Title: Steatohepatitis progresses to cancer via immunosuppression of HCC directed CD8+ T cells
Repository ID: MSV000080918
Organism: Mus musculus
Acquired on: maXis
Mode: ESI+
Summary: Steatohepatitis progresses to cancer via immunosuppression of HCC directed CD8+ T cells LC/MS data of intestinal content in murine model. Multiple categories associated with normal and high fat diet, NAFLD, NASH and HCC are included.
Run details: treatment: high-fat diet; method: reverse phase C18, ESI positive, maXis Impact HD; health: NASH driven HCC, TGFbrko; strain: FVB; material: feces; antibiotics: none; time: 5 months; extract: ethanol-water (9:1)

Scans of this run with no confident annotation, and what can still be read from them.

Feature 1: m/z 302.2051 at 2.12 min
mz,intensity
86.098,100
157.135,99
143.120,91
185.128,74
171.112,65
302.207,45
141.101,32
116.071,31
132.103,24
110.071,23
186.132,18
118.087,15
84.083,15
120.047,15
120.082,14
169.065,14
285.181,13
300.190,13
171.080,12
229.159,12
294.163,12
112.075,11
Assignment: Tentative composition C14H28N3O4+. A better scan would help confirm this.

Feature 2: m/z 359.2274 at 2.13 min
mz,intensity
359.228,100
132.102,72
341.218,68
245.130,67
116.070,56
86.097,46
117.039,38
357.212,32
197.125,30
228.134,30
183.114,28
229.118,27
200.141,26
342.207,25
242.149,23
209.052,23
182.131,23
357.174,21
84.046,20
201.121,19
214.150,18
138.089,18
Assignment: Tentative composition C16H31N4O5+.
Assigned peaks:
- 359.228: C16H31N4O5+ (precursor)
- 341.218: C16H29N4O4+ (H2O lost)
- 245.130: C14H17N2O2+
- 242.149: C11H20N3O3+
- 229.118: C10H17N2O4+
- 228.134: C10H18N3O3+
- 197.125: C5H17N4O4+
- 183.114: C9H15N2O2+
- 132.102: C6H14NO2+
- 116.070: C5H10NO2+
- 86.097: C5H12N+
Chance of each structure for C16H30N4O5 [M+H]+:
- 15% Val-Gln-Ile, CCC(C)C(NC(=O)C(CCC(N)=O)NC(=O)C(N)C(C)C)C(=O)O
- 10% Leu-Asn-Ile, CCC(C)C(NC(=O)C(CC(N)=O)NC(=O)C(N)CC(C)C)C(=O)O
- 5% Val-Gln-Leu, CC(C)CC(NC(=O)C(CCC(N)=O)NC(=O)C(N)C(C)C)C(=O)O
- 70% none of these

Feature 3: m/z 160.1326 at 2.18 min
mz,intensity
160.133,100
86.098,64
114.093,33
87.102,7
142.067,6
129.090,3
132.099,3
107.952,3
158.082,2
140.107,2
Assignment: Ion formula C8H18NO2+; adduct and structure open. A better scan would help confirm this.

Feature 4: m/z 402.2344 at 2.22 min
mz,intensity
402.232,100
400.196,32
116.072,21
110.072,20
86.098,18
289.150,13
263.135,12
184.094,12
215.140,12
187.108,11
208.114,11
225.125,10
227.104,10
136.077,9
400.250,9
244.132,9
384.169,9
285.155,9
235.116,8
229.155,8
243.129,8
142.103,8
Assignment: Small ions: 136.077 C8H10NO+. Possible markers: 136.077 (tyrosine immonium). Formula: undetermined. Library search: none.

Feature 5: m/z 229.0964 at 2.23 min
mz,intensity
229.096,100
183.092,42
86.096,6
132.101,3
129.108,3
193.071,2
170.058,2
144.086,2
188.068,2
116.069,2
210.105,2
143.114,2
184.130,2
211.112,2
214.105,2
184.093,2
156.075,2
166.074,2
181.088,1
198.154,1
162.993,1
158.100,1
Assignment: Likely formula C13H12N2O2 ([M+H]+, ion C13H13N2O2+).
Assigned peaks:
- 229.096: C13H13N2O2+ (precursor)
- 183.092: C12H11N2+ (CH2O2 lost)
- 170.058: C11H8NO+ (C2H5NO lost)

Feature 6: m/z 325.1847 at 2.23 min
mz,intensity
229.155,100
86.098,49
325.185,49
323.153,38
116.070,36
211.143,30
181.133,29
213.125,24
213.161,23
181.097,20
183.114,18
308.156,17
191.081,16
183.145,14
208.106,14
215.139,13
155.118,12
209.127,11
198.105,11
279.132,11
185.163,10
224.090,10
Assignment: Small ions: 116.070 C5H10NO2+, 86.098 C5H12N+. Possible markers: 86.098 (leucine or isoleucine immonium). Formula: undetermined. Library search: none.

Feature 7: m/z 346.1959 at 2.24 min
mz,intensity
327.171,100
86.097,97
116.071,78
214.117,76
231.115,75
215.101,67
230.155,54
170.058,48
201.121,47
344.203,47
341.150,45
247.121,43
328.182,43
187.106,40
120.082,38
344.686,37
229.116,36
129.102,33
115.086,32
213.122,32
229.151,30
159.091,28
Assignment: Small ions: 120.082 C8H10N+, 116.071 C5H10NO2+, 115.086 C5H11N2O+, 86.097 C5H12N+. Possible markers: 120.082 (phenylalanine immonium), 86.097 (leucine or isoleucine immonium). Formula: undetermined. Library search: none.

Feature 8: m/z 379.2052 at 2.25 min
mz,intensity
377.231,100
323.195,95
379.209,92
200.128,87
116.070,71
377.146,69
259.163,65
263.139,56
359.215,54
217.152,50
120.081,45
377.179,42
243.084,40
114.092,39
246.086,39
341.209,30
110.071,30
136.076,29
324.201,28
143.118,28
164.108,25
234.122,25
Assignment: Tentative composition C19H28N3O5+. The selected precursor is its M+1 isotope peak.

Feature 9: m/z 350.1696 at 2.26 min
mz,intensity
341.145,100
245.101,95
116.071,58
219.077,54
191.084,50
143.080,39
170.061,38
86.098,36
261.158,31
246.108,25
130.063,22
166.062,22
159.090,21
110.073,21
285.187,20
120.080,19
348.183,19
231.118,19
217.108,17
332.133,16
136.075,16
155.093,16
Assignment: Small ions: 116.071 C5H10NO2+. Formula: undetermined. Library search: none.

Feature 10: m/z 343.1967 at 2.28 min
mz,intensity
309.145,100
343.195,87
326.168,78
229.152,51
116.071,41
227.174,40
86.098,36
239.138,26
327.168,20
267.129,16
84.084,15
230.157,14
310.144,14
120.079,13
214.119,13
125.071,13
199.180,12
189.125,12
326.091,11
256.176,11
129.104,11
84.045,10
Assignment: Likely formula C15H26N4O5 ([M+H]+, ion C15H27N4O5+).
Assigned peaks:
- 343.195: C15H27N4O5+ (precursor)
- 327.168: C14H23N4O5+ (CH4 lost)
- 326.168: C15H24N3O5+ (NH3 lost)
- 239.138: C12H19N2O3+
- 227.174: C12H23N2O2+
- 214.119: C9H16N3O3+
- 199.180: C11H23N2O+
- 125.071: C6H9N2O+
- 116.071: C5H10NO2+
- 84.045: C4H6NO+

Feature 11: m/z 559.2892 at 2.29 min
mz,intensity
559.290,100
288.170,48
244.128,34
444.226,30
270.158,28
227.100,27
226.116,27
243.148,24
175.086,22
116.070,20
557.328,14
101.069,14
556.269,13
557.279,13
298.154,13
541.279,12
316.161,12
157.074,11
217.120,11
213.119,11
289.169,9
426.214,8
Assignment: Mass differences fit H2O to 541.279. Small ions: 116.070 C5H10NO2+. Formula: undetermined. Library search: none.

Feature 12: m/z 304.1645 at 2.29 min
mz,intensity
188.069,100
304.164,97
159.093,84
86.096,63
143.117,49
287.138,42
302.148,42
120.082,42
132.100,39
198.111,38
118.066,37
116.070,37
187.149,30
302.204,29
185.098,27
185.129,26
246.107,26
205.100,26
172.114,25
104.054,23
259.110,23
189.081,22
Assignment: Tentatively Val-trp, CC(C)C(N)C(=O)NC(Cc1c[nH]c2ccccc12)C(=O)O or a related isomer (C16H21N3O3, [M+H]+).
Assigned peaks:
- 304.164: C16H22N3O3+ (precursor)
- 287.138: C16H19N2O3+ (NH3 lost)
- 198.111: C10H16NO3+
- 188.069: C11H10NO2+
- 187.149: C14H19+
- 185.129: C9H17N2O2+
- 143.117: C7H15N2O+
- 120.082: C8H10N+
- 118.066: C8H8N+
- 116.070: C5H10NO2+
- 86.096: C5H12N+
Chance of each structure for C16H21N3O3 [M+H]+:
- 14% 2-(2-aminopentanoylamino)-3-(1H-indol-3-yl)propanoic acid, CCCC(N)C(=O)NC(Cc1c[nH]c2ccccc12)C(=O)O
- 12% Val-trp, CC(C)C(N)C(=O)NC(Cc1c[nH]c2ccccc12)C(=O)O
- 74% none of these

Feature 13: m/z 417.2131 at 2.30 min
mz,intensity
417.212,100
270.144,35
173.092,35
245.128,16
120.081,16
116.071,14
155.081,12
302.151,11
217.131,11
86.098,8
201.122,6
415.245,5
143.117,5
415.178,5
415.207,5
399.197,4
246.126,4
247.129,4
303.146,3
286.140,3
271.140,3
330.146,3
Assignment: [M+H]+ of C21H28N4O5; probably NC(Cc1ccccc1)C(=O)N1CCCC1C(=O)NCC(=O)N1CCCC1C(=O)O or a near isomer. Class: Polypeptides.
Assigned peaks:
- 417.212: C21H29N4O5+ (precursor)
- 330.146: C17H20N3O4+ (C4H9NO lost)
- 303.146: C15H19N4O3+
- 286.140: C12H20N3O5+
- 271.140: C11H19N4O4+
- 270.144: C12H20N3O4+
- 246.126: C18H16N+
- 245.128: C14H17N2O2+
- 201.122: C9H17N2O3+
- 173.092: C7H13N2O3+
- 155.081: C7H11N2O2+
- 143.117: C7H15N2O+
- 120.081: C8H10N+
- 116.071: C5H10NO2+
Chance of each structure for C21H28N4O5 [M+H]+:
- 71% NC(Cc1ccccc1)C(=O)N1CCCC1C(=O)NCC(=O)N1CCCC1C(=O)O
- 29% none of these

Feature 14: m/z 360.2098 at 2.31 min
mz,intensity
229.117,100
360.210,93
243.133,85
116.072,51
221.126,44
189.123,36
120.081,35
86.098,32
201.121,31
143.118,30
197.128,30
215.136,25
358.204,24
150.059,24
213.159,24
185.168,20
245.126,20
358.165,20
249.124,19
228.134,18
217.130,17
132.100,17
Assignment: Likely formula C16H29N3O6 ([M+H]+, ion C16H30N3O6+).
Assigned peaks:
- 360.210: C16H30N3O6+ (precursor)
- 249.124: C13H17N2O3+
- 243.133: C11H19N2O4+
- 229.117: C10H17N2O4+
- 228.134: C10H18N3O3+
- 213.159: C11H21N2O2+
- 197.128: C10H17N2O2+
- 189.123: C8H17N2O3+
- 143.118: C7H15N2O+
- 120.081: C8H10N+

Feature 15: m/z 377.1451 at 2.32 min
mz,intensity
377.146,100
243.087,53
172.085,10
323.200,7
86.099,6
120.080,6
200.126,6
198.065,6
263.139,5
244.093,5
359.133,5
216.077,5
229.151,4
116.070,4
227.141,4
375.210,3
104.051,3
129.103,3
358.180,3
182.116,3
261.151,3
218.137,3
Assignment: Tentatively Riboflavin, Cc1cc2nc3c(=O)[nH]c(=O)nc-3n(CC(O)C(O)C(O)CO)c2cc1C (C17H20N4O6, [M+H]+).
Assigned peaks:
- 377.146: C17H21N4O6+ (precursor)
- 359.133: C17H19N4O5+ (H2O lost)
- 263.139: C14H19N2O3+
- 216.077: C11H10N3O2+
- 198.065: C11H8N3O+
- 129.103: C6H13N2O+
- 120.080: C8H10N+
- 116.070: C5H10NO2+
Chance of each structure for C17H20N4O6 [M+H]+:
- 63% Riboflavin, Cc1cc2nc3c(=O)[nH]c(=O)nc-3n(CC(O)C(O)C(O)CO)c2cc1C
- 10% Cc1cc2nc(-c3nnco3)c(=O)n(CC(O)C(O)C(O)CO)c2cc1C
- 7% Cc1cccc2c1nc1c(=O)n(C)c(=O)nc-1n2CC(O)C(O)C(O)CO
- 6% Cc1cc2nc3[nH]c(=O)n(CC(O)C(O)C(O)CO)c(=O)c3nc2cc1C
- 4% Cc1cc2nc3c(=O)[nH]c(=O)[nH]c3nc2cc1CCC(O)C(O)C(O)CO
- 10% none of these
